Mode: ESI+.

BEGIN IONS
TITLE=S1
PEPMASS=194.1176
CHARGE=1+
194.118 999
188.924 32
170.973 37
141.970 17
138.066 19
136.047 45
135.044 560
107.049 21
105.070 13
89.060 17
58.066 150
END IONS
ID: Tentatively (4-carboxyphenyl)methyl-trimethylazanium, C[N+](C)(C)Cc1ccc(C(=O)O)cc1 or a related isomer (C11H16NO2, [M]+). Elutes at 3 s.
Ranked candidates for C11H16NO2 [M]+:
- (4-carboxyphenyl)methyl-trimethylazanium, C[N+](C)(C)Cc1ccc(C(=O)O)cc1 (39%)
- (3-carboxyphenyl)methyl-trimethylazanium, C[N+](C)(C)Cc1cccc(C(=O)O)c1 (6%)
- none of these (55%)
Annotated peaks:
- 58.066 C3H8N+
- 135.044 C8H7O2+
- 194.118 C11H16NO2+ precursor

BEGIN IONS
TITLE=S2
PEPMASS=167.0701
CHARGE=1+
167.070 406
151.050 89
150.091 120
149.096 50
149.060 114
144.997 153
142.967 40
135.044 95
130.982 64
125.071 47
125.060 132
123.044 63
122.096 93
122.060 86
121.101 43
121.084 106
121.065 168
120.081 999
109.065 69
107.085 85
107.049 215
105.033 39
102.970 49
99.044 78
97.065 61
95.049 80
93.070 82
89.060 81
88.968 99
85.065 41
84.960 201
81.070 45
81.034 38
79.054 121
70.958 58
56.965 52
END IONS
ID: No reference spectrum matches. No confident formula. Losses from the precursor: H2O to 149.060, C2H2O to 125.060, CH2O2 to 121.065, C2H4O2 to 107.049. Fragments with one fitting formula: 123.044 C7H7O2+, 107.085 C8H11+, 93.070 C7H9+, 89.060 C4H9O2+, 79.054 C6H7+. Elutes at 27 s.

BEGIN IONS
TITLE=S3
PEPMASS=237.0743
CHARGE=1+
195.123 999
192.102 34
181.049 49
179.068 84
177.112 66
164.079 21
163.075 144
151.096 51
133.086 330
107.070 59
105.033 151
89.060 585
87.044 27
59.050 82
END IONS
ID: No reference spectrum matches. No confident formula. Losses from the precursor: C2H2O3 to 163.075. Fragments with one fitting formula: 107.070 C4H11O3+, 89.060 C4H9O2+, 59.050 C3H7O+. Elutes at 31 s.

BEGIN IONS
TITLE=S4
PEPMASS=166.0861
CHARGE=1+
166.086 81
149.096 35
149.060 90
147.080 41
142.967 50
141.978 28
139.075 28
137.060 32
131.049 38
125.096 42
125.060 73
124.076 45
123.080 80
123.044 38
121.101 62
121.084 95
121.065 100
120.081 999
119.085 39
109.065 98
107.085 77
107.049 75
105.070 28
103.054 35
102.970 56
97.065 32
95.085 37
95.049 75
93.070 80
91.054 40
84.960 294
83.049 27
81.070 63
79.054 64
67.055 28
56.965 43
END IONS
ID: Likely Phenylalanine, NC(Cc1ccccc1)C(=O)O (C9H11NO2, [M+H]+). Elutes at 33 s.
Ranked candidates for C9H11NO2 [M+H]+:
- Phenylalanine, NC(Cc1ccccc1)C(=O)O (79%)
- none of these (21%)
Annotated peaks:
- 79.054 C6H7+ from *c1ccccc1
- 81.070 C6H9+
- 93.070 C7H9+ from *Cc1ccccc1
- 95.049 C6H7O+
- 107.049 C7H7O+
- 107.085 C8H11+
- 109.065 C7H9O+
- 120.081 C8H10N+ phenylalanine immonium
- 121.065 C8H9O+
- 124.076 C7H10NO+
- 125.060 C7H9O2+
- 149.060 C9H9O2+
- 166.086 C9H12NO2+ precursor

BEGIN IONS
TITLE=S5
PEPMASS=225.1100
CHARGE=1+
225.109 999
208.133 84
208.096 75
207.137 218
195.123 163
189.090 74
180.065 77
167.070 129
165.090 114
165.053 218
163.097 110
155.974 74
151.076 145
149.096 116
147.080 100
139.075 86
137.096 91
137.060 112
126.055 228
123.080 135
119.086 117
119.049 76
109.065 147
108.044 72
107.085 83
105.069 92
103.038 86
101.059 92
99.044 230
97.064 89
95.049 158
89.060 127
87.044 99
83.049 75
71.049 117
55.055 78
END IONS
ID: Likely formula C10H18O4 ([M+Na]+, ion C10H18NaO4+). A better scan would help confirm this. Elutes at 34 s.
Annotated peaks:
- 55.055 C4H7+
- 71.049 C4H7O+
- 83.049 C5H7O+
- 87.044 C4H7O2+
- 89.060 C4H9O2+
- 95.049 C6H7O+
- 97.064 C6H9O+
- 99.044 C5H7O2+
- 101.059 C5H9O2+
- 103.038 C4H7O3+
- 105.069 C8H9+
- 107.085 C8H11+
- 109.065 C7H9O+
- 119.049 C8H7O+
- 119.086 C9H11+
- 137.060 C8H9O2+
- 137.096 C9H13O+
- 139.075 C8H11O2+
- 147.080 C10H11O+
- 149.096 C10H13O+
- 151.076 C9H11O2+
- 163.097 C7H15O4+
- 165.053 C7H10NaO3+
- 165.090 C10H13O2+
- 225.109 C10H18NaO4+ precursor

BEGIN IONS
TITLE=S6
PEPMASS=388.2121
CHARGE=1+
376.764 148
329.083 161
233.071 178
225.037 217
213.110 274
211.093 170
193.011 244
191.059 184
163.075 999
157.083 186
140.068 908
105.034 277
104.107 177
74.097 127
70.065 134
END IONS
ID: Tentative composition C22H30NO5+. A better scan would help confirm this. Elutes at 36 s.

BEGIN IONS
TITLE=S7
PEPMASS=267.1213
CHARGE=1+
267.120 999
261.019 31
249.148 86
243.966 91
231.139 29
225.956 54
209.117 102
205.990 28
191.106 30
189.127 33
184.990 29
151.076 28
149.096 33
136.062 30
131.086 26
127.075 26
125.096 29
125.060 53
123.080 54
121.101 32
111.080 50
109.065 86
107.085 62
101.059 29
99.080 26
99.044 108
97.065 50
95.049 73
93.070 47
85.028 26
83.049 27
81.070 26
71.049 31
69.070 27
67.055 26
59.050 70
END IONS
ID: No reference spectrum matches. No confident formula. Fragments with one fitting formula: 149.096 C10H13O+, 131.086 C10H11+, 107.085 C8H11+, 93.070 C7H9+, 85.028 C4H5O2+, 83.049 C5H7O+, 81.070 C6H9+, 71.049 C4H7O+, 69.070 C5H9+, 67.055 C5H7+, 59.050 C3H7O+. Elutes at 40 s.

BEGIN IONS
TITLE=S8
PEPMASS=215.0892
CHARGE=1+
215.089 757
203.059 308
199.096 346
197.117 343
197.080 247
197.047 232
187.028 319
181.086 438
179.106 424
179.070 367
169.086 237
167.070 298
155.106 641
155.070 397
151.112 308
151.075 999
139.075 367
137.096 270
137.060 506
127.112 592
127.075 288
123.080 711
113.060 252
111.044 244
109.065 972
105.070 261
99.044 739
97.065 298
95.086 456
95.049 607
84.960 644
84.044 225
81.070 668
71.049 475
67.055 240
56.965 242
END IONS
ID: Tentative composition C8H16NaO5+. This spectrum alone may not be enough to confirm it. Elutes at 40 s.
Annotated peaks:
- 67.055 C5H7+
- 71.049 C4H7O+
- 81.070 C6H9+
- 95.049 C6H7O+
- 95.086 C7H11+
- 97.065 C6H9O+
- 99.044 C5H7O2+
- 105.070 C8H9+
- 109.065 C7H9O+
- 111.044 C6H7O2+
- 113.060 C6H9O2+
- 127.075 C7H11O2+
- 137.060 C8H9O2+
- 139.075 C8H11O2+
- 155.070 C8H11O3+
- 215.089 C8H16NaO5+ precursor

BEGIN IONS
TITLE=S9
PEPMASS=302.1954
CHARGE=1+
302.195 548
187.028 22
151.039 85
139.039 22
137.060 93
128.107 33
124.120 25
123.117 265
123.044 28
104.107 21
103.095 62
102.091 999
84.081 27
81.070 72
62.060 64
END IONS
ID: Tentatively CC1(C)CC(OC(=O)CCC(=O)O)CC(C)(C)N1CCO (C15H27NO5, [M+H]+). Elutes at 41 s.
Ranked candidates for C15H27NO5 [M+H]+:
- CC1(C)CC(OC(=O)CCC(=O)O)CC(C)(C)N1CCO (64%)
- CC1(C)CC(O)CC(C)(C)N1CCOC(=O)CCC(=O)O (5%)
- CCON1C(C)(C)CC(OC(=O)CCC(=O)O)CC1(C)C (4%)
- CC(O)N1C(C)(C)CC(OC(=O)CCC(=O)O)CC1(C)C (3%)
- none of these (24%)
Annotated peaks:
- 62.060 C2H8NO+
- 81.070 C6H9+
- 102.091 C5H12NO+
- 123.117 C9H15+
- 137.060 C8H9O2+
- 151.039 C8H7O3+
- 302.195 C15H28NO5+ precursor

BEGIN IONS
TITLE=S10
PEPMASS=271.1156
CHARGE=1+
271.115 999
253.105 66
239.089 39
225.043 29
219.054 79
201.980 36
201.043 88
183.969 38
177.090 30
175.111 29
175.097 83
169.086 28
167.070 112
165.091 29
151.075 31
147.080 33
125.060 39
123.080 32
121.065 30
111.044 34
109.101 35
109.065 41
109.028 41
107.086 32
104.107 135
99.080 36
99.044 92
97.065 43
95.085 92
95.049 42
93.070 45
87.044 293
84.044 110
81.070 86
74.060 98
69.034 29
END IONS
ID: Likely formula C11H20O6 ([M+Na]+, ion C11H20NaO6+). A better scan would help confirm this. Elutes at 42 s.
Annotated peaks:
- 69.034 C4H5O+
- 81.070 C6H9+
- 87.044 C4H7O2+
- 93.070 C7H9+
- 95.049 C6H7O+
- 95.085 C7H11+
- 97.065 C6H9O+
- 99.044 C5H7O2+
- 99.080 C6H11O+
- 107.086 C8H11+
- 109.028 C6H5O2+
- 109.065 C7H9O+
- 109.101 C8H13+
- 111.044 C6H7O2+
- 121.065 C8H9O+
- 125.060 C7H9O2+
- 147.080 C10H11O+
- 151.075 C9H11O2+
- 165.091 C10H13O2+
- 167.070 C9H11O3+
- 169.086 C9H13O3+
- 175.097 C8H15O4+
- 177.090 C11H13O2+
- 239.089 C10H16NaO5+
- 253.105 C11H18NaO5+
- 271.115 C11H20NaO6+ precursor

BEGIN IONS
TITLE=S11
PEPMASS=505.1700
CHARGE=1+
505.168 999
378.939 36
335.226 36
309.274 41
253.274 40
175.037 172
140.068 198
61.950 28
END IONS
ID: Tentative composition C23H30NaO11+. A better scan would help confirm this. Elutes at 43 s.

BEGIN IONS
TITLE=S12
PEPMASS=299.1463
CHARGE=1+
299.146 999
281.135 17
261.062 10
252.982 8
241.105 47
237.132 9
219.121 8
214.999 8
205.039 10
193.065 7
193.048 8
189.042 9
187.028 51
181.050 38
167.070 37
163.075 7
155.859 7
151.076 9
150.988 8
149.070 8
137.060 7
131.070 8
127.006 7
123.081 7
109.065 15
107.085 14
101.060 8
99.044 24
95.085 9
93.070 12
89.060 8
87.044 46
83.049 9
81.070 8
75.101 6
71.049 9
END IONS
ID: Likely formula C13H24O6 ([M+Na]+, ion C13H24NaO6+). Elutes at 43 s.
Ranked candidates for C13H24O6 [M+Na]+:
- CC1(C)OCC(C(O)C(O)C2(C)COC(C)(C)O2)O1 (6%)
- 1,3-bis(2,2-dimethyl-1,3-dioxolan-4-yl)propane-1,2-diol, CC1(C)OCC(CC(O)C(O)C2COC(C)(C)O2)O1 (5%)
- none of these (89%)
Annotated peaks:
- 71.049 C4H7O+
- 81.070 C6H9+
- 83.049 C5H7O+
- 87.044 C4H7O2+
- 89.060 C4H9O2+
- 93.070 C7H9+
- 95.085 C7H11+
- 99.044 C5H7O2+
- 101.060 C5H9O2+
- 107.085 C8H11+
- 109.065 C7H9O+
- 131.070 C6H11O3+
- 137.060 C8H9O2+
- 151.076 C9H11O2+
- 163.075 C10H11O2+
- 219.121 C10H19O5+
- 237.132 C10H21O6+
- 241.105 C10H18NaO5+
- 281.135 C13H22NaO5+
- 299.146 C13H24NaO6+ precursor

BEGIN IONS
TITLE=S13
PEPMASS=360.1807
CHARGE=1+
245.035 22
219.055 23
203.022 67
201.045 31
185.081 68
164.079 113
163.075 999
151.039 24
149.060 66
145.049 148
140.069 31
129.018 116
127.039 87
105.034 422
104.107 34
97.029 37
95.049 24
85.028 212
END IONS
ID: Ion formula C20H26NO5+; adduct and structure open. A better scan would help confirm this. Elutes at 44 s.
Annotated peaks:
- 85.028 C4H5O2+
- 105.034 C7H5O+
- 127.039 C6H7O3+
- 129.018 C5H5O4+
- 145.049 C6H9O4+
- 149.060 C9H9O2+
- 163.075 C10H11O2+
- 185.081 C9H13O4+

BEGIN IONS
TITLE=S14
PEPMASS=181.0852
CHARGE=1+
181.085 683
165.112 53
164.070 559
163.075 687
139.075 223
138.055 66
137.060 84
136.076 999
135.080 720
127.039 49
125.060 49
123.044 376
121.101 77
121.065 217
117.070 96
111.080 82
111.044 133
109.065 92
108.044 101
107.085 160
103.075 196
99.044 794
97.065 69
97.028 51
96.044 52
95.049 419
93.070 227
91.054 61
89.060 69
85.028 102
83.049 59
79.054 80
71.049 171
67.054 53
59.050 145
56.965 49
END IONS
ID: Ion formula C10H13O3+; adduct and structure open. A better scan would help confirm this. Elutes at 47 s.
Annotated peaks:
- 59.050 C3H7O+
- 67.054 C5H7+
- 71.049 C4H7O+
- 79.054 C6H7+
- 83.049 C5H7O+
- 85.028 C4H5O2+
- 89.060 C4H9O2+
- 91.054 C7H7+
- 93.070 C7H9+
- 95.049 C6H7O+
- 97.028 C5H5O2+
- 97.065 C6H9O+
- 99.044 C5H7O2+
- 107.085 C8H11+
- 109.065 C7H9O+
- 111.044 C6H7O2+
- 111.080 C7H11O+
- 117.070 C9H9+
- 121.065 C8H9O+
- 123.044 C7H7O2+
- 125.060 C7H9O2+
- 127.039 C6H7O3+
- 135.080 C9H11O+
- 137.060 C8H9O2+
- 139.075 C8H11O2+
- 163.075 C10H11O2+
- 181.085 C10H13O3+ precursor

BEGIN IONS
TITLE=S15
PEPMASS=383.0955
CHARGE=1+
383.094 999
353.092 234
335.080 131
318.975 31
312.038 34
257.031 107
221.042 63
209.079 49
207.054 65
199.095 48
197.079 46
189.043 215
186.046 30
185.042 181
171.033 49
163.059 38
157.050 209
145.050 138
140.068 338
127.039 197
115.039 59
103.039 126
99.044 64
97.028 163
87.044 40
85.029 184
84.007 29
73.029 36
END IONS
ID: Likely formula C15H20O10 ([M+Na]+, ion C15H20NaO10+). Elutes at 48 s.
Annotated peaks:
- 73.029 C3H5O2+
- 85.029 C4H5O2+
- 87.044 C4H7O2+
- 97.028 C5H5O2+
- 99.044 C5H7O2+
- 103.039 C4H7O3+
- 115.039 C5H7O3+
- 127.039 C6H7O3+
- 145.050 C6H9O4+
- 157.050 C7H9O4+
- 163.059 C6H11O5+
- 185.042 C6H10NaO5+
- 197.079 C8H14NaO4+
- 199.095 C8H16NaO4+
- 209.079 C9H14NaO4+
- 221.042 C9H10NaO5+
- 383.094 C15H20NaO10+ precursor

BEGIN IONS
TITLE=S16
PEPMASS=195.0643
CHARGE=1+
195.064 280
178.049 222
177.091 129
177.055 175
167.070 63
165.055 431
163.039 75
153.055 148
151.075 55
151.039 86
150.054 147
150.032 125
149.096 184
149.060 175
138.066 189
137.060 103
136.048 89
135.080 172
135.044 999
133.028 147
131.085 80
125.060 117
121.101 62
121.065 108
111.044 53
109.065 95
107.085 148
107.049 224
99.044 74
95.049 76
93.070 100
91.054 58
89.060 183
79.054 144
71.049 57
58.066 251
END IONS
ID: Likely formula C10H10O4 ([M+H]+, ion C10H11O4+). Elutes at 50 s.
Annotated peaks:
- 71.049 C4H7O+
- 79.054 C6H7+
- 91.054 C7H7+
- 93.070 C7H9+
- 95.049 C6H7O+
- 99.044 C5H7O2+
- 107.049 C7H7O+
- 107.085 C8H11+
- 109.065 C7H9O+
- 111.044 C6H7O2+
- 121.065 C8H9O+
- 125.060 C7H9O2+
- 133.028 C8H5O2+
- 135.044 C8H7O2+
- 137.060 C8H9O2+
- 149.060 C9H9O2+
- 150.032 C8H6O3+•
- 151.039 C8H7O3+
- 151.075 C9H11O2+
- 153.055 C8H9O3+
- 163.039 C9H7O3+
- 165.055 C9H9O3+
- 167.070 C9H11O3+
- 177.055 C10H9O3+
- 195.064 C10H11O4+ precursor

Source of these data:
Organism: Homo sapiens
Instrument: Q Exactive
Material: oral cavity swab
Extract: ethanol-water (9:1)
Time: day 6
Method: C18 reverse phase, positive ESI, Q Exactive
Keywords: SEED, untargeted metabolomics, fecal
Repository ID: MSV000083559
